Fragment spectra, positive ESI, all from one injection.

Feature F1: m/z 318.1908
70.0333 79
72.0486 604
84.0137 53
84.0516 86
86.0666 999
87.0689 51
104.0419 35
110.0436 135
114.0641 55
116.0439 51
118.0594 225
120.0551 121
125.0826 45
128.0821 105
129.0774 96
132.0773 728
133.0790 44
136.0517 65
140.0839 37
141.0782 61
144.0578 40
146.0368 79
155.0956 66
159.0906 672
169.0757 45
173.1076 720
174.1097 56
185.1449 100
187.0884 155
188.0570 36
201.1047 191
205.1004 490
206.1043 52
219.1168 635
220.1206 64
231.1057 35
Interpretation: Low-mass fragments fit 173.1076 C11H13N2+, 120.0551 C6H6N3+. No formula scored well. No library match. Observed at 148 s.

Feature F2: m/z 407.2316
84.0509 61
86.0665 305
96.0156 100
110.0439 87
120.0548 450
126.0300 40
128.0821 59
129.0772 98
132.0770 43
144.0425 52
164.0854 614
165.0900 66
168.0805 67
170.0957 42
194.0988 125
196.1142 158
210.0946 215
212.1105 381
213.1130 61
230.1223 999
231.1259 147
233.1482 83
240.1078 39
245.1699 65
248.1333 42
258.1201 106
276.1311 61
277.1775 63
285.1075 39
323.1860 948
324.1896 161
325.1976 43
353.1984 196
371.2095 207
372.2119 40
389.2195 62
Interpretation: Mass differences fit 2 H2O to 371.2095, 3 H2O to 353.1984. Low-mass fragments fit 120.0548 C6H6N3+. No formula scored well. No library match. Observed at 147 s.

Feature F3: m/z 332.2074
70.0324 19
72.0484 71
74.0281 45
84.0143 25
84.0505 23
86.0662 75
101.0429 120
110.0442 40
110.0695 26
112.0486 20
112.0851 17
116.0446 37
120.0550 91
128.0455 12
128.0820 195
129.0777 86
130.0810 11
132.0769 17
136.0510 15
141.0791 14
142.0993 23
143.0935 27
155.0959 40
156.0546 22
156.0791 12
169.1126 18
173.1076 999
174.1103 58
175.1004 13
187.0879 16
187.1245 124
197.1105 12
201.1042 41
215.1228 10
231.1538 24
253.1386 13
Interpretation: Low-mass fragments fit 173.1076 C11H13N2+, 120.0550 C6H6N3+. No formula scored well. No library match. Observed at 139 s.

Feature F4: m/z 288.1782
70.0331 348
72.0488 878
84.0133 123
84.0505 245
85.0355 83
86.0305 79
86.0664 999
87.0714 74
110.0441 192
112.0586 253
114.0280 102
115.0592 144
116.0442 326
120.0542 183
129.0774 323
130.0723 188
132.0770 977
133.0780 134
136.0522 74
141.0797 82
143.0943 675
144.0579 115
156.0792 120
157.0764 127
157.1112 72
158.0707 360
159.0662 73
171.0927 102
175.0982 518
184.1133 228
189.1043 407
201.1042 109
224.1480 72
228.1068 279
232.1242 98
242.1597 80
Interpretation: No formula scored well. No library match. Observed at 148 s.

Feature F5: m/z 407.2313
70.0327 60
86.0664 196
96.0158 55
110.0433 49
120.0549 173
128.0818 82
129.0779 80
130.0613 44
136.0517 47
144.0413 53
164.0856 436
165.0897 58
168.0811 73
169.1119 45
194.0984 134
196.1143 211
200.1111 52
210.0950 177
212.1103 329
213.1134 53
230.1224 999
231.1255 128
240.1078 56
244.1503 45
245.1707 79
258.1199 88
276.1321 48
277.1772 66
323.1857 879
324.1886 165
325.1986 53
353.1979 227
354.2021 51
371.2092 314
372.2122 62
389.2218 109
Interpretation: Mass differences fit 2 H2O to 371.2092, 3 H2O to 353.1979. Low-mass fragments fit 128.0818 C5H10N3O+, 120.0549 C6H6N3+. No formula scored well. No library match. Observed at 144 s.

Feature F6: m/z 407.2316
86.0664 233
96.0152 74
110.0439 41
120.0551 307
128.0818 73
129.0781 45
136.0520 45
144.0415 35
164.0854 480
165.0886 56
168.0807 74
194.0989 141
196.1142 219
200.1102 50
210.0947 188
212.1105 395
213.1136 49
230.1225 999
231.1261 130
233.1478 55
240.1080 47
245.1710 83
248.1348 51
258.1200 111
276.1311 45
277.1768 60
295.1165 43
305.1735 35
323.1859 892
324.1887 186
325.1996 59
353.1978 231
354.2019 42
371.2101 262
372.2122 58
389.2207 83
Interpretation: Mass differences fit 2 H2O to 371.2101, 3 H2O to 353.1978. Low-mass fragments fit 128.0818 C5H10N3O+, 120.0551 C6H6N3+. No formula scored well. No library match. Observed at 145 s.

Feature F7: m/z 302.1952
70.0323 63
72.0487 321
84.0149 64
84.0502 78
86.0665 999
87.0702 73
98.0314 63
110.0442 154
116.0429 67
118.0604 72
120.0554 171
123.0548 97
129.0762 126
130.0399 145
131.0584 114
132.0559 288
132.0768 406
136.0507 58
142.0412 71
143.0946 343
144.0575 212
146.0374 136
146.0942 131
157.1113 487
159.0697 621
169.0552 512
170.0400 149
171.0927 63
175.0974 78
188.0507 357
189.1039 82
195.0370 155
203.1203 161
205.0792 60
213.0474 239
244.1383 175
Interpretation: Low-mass fragments fit 120.0554 C6H6N3+. No formula scored well. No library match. Observed at 146 s.

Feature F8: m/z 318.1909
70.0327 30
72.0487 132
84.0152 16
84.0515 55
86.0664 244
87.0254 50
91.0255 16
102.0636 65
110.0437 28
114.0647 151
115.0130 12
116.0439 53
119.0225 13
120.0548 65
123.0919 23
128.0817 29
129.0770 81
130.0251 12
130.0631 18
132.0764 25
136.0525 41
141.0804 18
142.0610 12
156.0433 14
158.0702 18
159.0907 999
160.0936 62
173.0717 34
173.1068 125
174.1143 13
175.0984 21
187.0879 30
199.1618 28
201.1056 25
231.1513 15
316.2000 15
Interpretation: Low-mass fragments fit 173.1068 C11H13N2+, 120.0548 C6H6N3+. No formula scored well. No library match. Observed at 141 s.

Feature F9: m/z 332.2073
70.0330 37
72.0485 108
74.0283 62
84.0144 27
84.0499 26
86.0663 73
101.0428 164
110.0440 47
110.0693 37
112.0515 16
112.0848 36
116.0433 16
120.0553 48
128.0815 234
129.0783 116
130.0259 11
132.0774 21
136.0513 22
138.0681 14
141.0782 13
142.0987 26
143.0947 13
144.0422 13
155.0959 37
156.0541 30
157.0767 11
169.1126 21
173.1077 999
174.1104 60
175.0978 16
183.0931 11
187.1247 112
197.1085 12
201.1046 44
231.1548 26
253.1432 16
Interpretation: Low-mass fragments fit 173.1077 C11H13N2+, 128.0815 C5H10N3O+. No formula scored well. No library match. Observed at 140 s.

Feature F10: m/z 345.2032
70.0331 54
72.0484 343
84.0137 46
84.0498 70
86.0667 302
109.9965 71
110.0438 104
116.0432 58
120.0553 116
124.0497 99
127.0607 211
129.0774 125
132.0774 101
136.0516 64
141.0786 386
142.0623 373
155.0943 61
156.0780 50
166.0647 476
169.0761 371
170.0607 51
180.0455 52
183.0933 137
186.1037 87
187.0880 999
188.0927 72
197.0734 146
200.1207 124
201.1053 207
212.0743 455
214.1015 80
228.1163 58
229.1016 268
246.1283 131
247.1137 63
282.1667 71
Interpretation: Low-mass fragments fit 124.0497 C5H6N3O+, 120.0553 C6H6N3+. No formula scored well. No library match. Observed at 147 s.

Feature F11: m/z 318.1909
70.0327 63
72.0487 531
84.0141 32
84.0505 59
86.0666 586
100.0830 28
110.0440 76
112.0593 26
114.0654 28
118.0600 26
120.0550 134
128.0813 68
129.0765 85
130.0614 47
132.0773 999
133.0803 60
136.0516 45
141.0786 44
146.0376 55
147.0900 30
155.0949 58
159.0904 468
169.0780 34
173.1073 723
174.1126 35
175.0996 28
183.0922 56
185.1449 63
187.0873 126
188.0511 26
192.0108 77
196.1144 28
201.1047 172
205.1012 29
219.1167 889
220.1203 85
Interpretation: Low-mass fragments fit 173.1073 C11H13N2+, 128.0813 C5H10N3O+, 120.0550 C6H6N3+. No formula scored well. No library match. Observed at 150 s.

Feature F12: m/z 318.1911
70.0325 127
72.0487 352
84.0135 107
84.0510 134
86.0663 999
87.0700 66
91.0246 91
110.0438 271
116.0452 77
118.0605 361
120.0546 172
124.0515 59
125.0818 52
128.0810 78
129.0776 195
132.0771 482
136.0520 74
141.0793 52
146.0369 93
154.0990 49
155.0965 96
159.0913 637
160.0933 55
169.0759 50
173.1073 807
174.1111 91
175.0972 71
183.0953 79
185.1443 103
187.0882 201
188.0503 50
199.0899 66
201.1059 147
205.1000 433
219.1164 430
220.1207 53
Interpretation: Low-mass fragments fit 173.1073 C11H13N2+, 159.0913 C10H11N2+, 128.0810 C5H10N3O+, 125.0818 C5H9N4+. Commonly read as 159.0913 (tryptophan immonium), though other structures fit. No formula scored well. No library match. Observed at 148 s.

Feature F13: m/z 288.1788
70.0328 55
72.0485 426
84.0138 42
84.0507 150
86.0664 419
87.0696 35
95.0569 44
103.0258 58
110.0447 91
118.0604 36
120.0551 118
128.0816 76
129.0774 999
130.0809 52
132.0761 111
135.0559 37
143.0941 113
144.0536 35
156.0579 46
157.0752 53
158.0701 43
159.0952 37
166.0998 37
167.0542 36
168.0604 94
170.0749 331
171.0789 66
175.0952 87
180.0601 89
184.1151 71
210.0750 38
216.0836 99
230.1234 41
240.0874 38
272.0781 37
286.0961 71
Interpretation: Low-mass fragments fit 128.0816 C5H10N3O+, 120.0551 C6H6N3+. No formula scored well. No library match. Observed at 142 s.

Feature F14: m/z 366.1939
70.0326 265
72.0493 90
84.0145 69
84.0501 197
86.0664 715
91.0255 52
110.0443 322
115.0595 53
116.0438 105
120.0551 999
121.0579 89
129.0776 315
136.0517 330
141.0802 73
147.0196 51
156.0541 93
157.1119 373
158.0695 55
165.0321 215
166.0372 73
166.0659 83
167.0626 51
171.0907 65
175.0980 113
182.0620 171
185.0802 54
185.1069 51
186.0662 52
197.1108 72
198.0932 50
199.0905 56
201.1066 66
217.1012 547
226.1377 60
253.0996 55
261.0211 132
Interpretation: Low-mass fragments fit 171.0907 C11H11N2+, 166.0659 C12H8N+, 120.0551 C6H6N3+. No formula scored well. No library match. Observed at 143 s.

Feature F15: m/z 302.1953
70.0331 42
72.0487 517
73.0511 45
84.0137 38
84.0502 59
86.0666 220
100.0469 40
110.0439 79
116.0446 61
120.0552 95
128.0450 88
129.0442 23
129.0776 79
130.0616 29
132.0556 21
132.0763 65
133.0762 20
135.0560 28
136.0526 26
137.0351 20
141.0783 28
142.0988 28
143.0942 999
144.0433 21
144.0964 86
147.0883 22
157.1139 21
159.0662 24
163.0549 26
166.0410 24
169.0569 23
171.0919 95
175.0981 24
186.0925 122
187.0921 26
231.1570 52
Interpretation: Low-mass fragments fit 120.0552 C6H6N3+. No formula scored well. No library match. Observed at 139 s.

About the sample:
Source: Ramaria gelatonosa var. oregonensis
Acquired on: impact HD
Study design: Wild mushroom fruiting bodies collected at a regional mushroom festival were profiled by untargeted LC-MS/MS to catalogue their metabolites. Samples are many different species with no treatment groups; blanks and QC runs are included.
Extract: methanol
Setting: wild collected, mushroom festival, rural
Material: mushroom fruiting body tissue
Dataset: Mount Pisgah Mushrooms 2019 Samples
